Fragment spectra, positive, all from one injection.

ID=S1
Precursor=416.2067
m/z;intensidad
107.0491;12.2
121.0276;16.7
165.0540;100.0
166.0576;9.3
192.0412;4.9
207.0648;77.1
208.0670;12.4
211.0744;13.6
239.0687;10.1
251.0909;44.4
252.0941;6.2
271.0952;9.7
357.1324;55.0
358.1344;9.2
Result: Ion formula probably C23H30NO6+. (p = 0.55). It comes off at 4.5 min.
Peaks:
107.0491: C7H7O+
121.0276: C7H5O2+
165.0540: C9H9O3+
207.0648: C11H11O4+
211.0744: C14H11O2+
239.0687: C15H11O3+
251.0909: C13H15O5+
271.0952: C16H15O4+
357.1324: C20H21O6+ (C3H9N lost)

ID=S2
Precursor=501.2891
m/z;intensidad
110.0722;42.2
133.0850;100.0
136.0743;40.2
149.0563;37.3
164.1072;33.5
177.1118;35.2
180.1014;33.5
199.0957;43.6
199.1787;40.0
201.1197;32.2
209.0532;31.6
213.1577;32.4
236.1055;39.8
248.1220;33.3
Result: Fragments with one fitting formula: 164.1072 C10H14NO+. It comes off at 4.5 min.

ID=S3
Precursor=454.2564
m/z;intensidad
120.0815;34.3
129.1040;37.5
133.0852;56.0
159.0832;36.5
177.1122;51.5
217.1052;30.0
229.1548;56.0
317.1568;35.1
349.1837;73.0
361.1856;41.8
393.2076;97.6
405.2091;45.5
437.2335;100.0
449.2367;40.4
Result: Ion formula probably C24H37FNO6+. This scan alone may not settle the call. (p = 0.59). It comes off at 4.5 min.
Peaks:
349.1837: C23H24FNO+•
361.1856: C20H27NO5+•
393.2076: C22H30FO5+ (C2H7NO lost)
437.2335: C24H34FO6+ (NH3 lost)

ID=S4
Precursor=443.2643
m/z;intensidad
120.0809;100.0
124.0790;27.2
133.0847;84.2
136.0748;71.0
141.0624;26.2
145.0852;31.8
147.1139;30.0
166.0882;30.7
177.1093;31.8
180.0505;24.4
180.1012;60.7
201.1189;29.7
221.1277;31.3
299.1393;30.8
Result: Fragments with one fitting formula: 120.0809 C8H10N+. It comes off at 4.5 min.

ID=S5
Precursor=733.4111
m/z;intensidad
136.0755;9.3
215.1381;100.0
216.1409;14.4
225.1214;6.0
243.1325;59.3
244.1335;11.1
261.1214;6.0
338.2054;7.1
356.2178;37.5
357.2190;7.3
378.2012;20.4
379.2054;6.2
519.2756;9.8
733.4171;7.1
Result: C36H57N6O10+; most likely C36H56N6O10 as [M+H]+. No structure assigned. (p = 0.87). It comes off at 4.6 min.
Peaks:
136.0755: C8H10NO+
215.1381: C10H19N2O3+
243.1325: C11H19N2O4+
338.2054: C17H28N3O4+
356.2178: C17H30N3O5+
378.2012: C19H28N3O5+
519.2756: C21H39N6O9+
733.4171: C36H57N6O10+ (precursor)

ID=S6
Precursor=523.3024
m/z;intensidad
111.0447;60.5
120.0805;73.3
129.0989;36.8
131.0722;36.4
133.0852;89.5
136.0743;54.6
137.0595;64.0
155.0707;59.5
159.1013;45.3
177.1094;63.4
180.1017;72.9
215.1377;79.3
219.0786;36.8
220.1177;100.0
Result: Fragments with one fitting formula: 159.1013 C8H15O3+, 155.0707 C8H11O3+, 120.0805 C8H10N+. It comes off at 4.6 min.

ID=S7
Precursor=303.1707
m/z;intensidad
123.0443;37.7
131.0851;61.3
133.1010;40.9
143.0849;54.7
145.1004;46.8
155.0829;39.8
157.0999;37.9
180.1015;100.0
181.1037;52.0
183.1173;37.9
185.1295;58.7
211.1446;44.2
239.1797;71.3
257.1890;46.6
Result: Ion formula probably C17H23N2O3+. This scan alone may not settle the call. (p = 0.67). It comes off at 4.6 min.
Peaks:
123.0443: C7H7O2+
131.0851: C10H11+
133.1010: C10H13+
143.0849: C11H11+
145.1004: C11H13+
157.0999: C12H13+
180.1015: C10H14NO2+
183.1173: C14H15+
211.1446: C11H19N2O2+ (C6H4O lost)

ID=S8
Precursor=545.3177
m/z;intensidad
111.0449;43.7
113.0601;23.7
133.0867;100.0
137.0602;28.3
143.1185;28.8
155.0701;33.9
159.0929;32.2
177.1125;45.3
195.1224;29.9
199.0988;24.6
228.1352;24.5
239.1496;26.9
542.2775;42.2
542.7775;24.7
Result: Fragments with one fitting formula: 155.0701 C8H11O3+, 137.0602 C8H9O2+, 113.0601 C6H9O2+. It comes off at 4.7 min.

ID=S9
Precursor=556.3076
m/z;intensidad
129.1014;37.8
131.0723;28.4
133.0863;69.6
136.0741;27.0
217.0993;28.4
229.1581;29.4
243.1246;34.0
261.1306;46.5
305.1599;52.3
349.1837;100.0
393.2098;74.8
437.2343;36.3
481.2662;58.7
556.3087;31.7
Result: Fragments with one fitting formula: 133.0863 C6H13O3+. It comes off at 4.7 min.

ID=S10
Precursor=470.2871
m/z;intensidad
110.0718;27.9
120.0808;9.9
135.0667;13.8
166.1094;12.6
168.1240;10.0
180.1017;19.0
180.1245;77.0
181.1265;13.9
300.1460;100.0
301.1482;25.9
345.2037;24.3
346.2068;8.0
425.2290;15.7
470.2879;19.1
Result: Precursor loses C2H7N to 425.2290. Fragments with one fitting formula: 120.0808 C8H10N+. It comes off at 4.7 min.

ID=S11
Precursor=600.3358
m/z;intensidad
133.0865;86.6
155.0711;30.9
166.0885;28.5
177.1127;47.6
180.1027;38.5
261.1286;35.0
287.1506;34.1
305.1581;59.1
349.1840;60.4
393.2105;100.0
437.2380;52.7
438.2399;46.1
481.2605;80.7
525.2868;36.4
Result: Unknown. It comes off at 4.8 min.

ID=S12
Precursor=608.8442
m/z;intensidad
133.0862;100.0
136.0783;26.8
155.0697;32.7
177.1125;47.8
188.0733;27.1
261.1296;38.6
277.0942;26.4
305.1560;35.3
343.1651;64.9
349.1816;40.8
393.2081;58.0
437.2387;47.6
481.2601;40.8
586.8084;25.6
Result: Fragments with one fitting formula: 133.0862 C6H13O3+. It comes off at 4.8 min.

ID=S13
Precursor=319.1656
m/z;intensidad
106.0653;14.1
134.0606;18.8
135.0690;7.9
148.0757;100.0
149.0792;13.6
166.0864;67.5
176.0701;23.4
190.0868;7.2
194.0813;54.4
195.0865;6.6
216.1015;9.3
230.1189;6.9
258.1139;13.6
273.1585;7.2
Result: C17H23N2O4+; most likely C17H22N2O4 as [M+H]+. No structure assigned. (p = 0.86). It comes off at 4.8 min.
Peaks:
106.0653: C7H8N+
134.0606: C8H8NO+
148.0757: C9H10NO+
166.0864: C9H12NO2+
176.0701: C10H10NO2+
190.0868: C11H12NO2+
194.0813: C10H12NO3+
216.1015: C13H14NO2+
273.1585: C16H21N2O2+ (CH2O2 lost)

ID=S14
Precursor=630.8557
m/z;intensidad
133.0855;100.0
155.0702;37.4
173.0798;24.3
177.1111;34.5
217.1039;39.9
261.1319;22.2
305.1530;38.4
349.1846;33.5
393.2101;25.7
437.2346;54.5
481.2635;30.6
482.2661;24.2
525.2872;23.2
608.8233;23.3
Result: Fragments with one fitting formula: 155.0702 C8H11O3+. It comes off at 4.8 min.

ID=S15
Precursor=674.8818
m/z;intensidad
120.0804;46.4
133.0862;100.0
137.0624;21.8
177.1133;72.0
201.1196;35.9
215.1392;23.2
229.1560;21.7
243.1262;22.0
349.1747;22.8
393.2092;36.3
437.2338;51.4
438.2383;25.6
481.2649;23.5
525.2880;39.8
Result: Fragments with one fitting formula: 133.0862 C6H13O3+, 120.0804 C8H10N+. It comes off at 4.9 min.

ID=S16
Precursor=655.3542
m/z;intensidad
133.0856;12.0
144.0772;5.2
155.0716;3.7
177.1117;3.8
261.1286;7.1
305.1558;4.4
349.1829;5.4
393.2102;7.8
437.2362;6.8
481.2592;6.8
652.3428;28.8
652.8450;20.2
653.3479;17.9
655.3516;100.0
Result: Unknown. It comes off at 4.9 min.

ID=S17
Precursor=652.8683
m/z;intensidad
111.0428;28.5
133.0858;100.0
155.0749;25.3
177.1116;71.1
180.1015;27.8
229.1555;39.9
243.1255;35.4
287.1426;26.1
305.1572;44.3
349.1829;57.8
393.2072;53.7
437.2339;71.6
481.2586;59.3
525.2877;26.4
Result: Fragments with one fitting formula: 133.0858 C6H13O3+. It comes off at 4.9 min.

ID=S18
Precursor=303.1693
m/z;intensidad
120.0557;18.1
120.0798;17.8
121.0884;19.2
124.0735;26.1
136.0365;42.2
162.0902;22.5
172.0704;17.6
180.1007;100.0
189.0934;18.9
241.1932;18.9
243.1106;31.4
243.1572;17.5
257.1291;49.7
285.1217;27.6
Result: Ion formula probably C17H23N2O3+. This scan alone may not settle the call. It comes off at 4.9 min.

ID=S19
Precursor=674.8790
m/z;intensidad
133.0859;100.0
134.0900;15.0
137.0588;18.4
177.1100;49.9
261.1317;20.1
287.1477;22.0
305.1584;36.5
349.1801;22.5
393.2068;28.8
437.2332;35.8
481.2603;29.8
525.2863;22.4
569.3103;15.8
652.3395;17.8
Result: Fragments with one fitting formula: 133.0859 C6H13O3+. It comes off at 4.9 min.

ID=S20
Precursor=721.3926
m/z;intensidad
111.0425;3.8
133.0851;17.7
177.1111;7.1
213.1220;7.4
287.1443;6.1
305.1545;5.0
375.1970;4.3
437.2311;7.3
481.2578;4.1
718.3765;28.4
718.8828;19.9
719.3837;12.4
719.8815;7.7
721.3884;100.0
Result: No annotation. It comes off at 5.0 min.

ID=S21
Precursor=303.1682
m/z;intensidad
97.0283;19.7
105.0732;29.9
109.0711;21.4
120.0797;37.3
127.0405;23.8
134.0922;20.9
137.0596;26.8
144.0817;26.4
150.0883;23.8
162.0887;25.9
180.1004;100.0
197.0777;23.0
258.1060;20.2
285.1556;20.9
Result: Ion formula probably C17H23N2O3+. This scan alone may not settle the call. It comes off at 5.0 min.

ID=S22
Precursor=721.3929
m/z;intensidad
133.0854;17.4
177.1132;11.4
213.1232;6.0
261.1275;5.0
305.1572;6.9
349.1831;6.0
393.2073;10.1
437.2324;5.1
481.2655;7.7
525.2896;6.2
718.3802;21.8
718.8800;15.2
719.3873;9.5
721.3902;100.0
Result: Ion formula probably C43H53N4O6+. This scan alone may not settle the call. (p = 0.71). It comes off at 5.1 min.
Peaks:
213.1232: C10H17N2O3+
261.1275: C19H17O+
349.1831: C26H23N+•
393.2073: C26H25N4+
525.2896: C37H37N2O+

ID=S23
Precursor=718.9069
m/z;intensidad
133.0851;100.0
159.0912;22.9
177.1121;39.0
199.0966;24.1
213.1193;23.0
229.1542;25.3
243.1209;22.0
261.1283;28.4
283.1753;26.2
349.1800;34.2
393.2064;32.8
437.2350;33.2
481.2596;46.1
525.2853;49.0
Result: Fragments with one fitting formula: 159.0912 C10H11N2+. It comes off at 5.1 min.

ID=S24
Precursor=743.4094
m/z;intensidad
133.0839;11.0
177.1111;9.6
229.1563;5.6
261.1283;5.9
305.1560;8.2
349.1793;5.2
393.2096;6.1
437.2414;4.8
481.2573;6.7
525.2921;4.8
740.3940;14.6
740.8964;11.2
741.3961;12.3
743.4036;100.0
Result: Unknown. It comes off at 5.1 min.

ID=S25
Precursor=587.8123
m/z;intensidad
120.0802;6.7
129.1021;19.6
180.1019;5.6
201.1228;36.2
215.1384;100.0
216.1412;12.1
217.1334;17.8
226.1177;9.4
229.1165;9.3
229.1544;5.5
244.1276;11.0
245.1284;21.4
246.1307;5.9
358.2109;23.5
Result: Fragments with one fitting formula: 129.1021 C6H13N2O+, 120.0802 C8H10N+. It comes off at 5.1 min.

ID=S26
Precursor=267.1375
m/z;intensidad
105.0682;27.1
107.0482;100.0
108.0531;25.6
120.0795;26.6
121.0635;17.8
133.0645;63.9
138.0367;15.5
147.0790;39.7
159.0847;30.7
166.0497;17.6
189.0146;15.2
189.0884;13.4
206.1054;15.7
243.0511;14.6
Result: No confident match or formula. It comes off at 5.1 min.

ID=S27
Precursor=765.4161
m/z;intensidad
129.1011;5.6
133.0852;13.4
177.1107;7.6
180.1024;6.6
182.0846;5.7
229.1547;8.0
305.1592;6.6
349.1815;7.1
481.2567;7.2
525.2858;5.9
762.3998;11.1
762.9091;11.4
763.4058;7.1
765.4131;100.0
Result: No confident match or formula. It comes off at 5.1 min.

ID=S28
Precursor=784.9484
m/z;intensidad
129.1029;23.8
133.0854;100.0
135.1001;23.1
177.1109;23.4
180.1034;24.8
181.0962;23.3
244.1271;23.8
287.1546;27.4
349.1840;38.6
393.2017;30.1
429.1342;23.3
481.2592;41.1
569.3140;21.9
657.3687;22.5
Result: No confident match or formula. It comes off at 5.2 min.

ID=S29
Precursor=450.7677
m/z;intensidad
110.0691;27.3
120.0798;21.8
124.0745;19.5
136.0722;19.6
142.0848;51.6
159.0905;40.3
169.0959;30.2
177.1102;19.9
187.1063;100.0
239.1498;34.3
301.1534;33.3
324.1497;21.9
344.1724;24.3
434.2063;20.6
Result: Fragments with one fitting formula: 159.0905 C10H11N2+, 120.0798 C8H10N+. It comes off at 5.2 min.

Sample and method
Listed for the study as a whole: Homo sapiens, Rattus norvegicus
Mass spectrometer: maXis
Preparation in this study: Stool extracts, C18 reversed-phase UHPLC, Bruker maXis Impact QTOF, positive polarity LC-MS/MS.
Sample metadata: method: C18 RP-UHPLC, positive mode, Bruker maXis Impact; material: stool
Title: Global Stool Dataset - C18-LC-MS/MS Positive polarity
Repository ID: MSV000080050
